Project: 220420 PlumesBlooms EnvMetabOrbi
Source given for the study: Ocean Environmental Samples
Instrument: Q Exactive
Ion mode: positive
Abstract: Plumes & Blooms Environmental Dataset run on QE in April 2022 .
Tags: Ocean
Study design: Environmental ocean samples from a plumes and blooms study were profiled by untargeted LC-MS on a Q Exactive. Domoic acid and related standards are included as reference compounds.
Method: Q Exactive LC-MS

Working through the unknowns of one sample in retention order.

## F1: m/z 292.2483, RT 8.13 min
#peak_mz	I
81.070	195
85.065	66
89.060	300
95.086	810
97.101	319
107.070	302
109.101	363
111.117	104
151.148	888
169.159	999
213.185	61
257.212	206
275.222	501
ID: Ion C15H34NO4+, likely [M+NH4]+ of C15H30O4; structure open. Confidence 0.98.
Annotated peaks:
81.070 C6H9+
85.065 C5H9O+
95.086 C7H11+
97.101 C7H13+
107.070 C4H11O3+
109.101 C8H13+
111.117 C8H15+
151.148 C11H19+
213.185 C13H25O2+ (C2H9NO2 lost)
257.212 C15H29O3+ (H2O + NH3 lost)
275.222 C15H31O4+ (NH3 lost)

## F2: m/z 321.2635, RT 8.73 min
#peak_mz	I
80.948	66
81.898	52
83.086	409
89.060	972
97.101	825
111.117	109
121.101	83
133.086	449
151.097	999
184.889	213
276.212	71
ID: Ion C17H37O5+, likely [M+H]+ of C17H36O5; structure open. Class: Organooxygen compounds. Confidence 0.98.
Annotated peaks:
83.086 C6H11+
97.101 C7H13+
111.117 C8H15+
121.101 C9H13+
151.097 C6H15O4+
Structure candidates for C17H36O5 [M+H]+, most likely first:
11-[2-[2-(2-hydroxyethoxy)ethoxy]ethoxy]undecan-1-ol, OCCCCCCCCCCCOCCOCCOCCO, p=0.06
1-[2-[2-(2-hydroxyethoxy)ethoxy]ethoxy]undecan-2-ol, CCCCCCCCCC(O)COCCOCCOCCO, p=0.05
none of these, p=0.89

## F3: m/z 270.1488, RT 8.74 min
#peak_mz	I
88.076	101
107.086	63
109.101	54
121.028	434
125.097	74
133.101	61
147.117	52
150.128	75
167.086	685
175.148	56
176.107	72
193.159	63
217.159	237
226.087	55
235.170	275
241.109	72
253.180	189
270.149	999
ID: Tentative composition C17H20NO2+. Confidence 0.81.
Annotated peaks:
88.076 C4H10NO+
107.086 C8H11+
109.101 C8H13+
121.028 C7H5O2+
125.097 C8H13O+
133.101 C10H13+
147.117 C11H15+
150.128 C10H16N+
167.086 C13H11+
176.107 C11H14NO+ (C6H6O lost)
226.087 C14H12NO2+ (C3H8 lost)
241.109 C15H15NO2+•
270.149 C17H20NO2+ precursor

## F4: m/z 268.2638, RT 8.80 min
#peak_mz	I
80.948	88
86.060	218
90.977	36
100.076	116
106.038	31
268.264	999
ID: Ion C17H34NO+, likely [M+H]+ of C17H33NO; structure open. Confidence 0.71.
Annotated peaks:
86.060 C4H8NO+
100.076 C5H10NO+
268.264 C17H34NO+ precursor

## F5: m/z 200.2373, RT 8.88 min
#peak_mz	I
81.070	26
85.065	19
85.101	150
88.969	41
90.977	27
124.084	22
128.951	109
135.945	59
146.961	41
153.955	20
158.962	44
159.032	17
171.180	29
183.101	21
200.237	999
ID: Composition C13H30N+; not identified further.

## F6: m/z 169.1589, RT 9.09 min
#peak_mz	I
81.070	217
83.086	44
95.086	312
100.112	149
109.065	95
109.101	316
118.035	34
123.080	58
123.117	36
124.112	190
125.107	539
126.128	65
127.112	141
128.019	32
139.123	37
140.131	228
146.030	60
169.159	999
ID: Ion C11H21O+, likely [M+H]+ of C11H20O; structure open.

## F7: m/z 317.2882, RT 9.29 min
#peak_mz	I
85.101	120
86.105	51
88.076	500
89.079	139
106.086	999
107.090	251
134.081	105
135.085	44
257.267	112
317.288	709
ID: Tentative composition C18H38NO3+. What was isolated is the M+1 isotope of that ion. Confidence 0.83.

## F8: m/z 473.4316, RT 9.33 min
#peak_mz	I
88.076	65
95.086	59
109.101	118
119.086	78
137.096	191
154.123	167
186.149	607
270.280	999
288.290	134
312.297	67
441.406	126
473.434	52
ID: Ion C27H57N2O4+, likely [M+H]+ of C27H56N2O4; structure open. Confidence 0.72.
Annotated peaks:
88.076 C4H10NO+
95.086 C7H11+
109.101 C8H13+
119.086 C9H11+
137.096 C9H13O+
154.123 C9H16NO+
186.149 C10H20NO2+
270.280 C17H36NO+
288.290 C17H38NO2+
441.406 C26H53N2O3+ (CH4O lost)
473.434 C27H57N2O4+ precursor
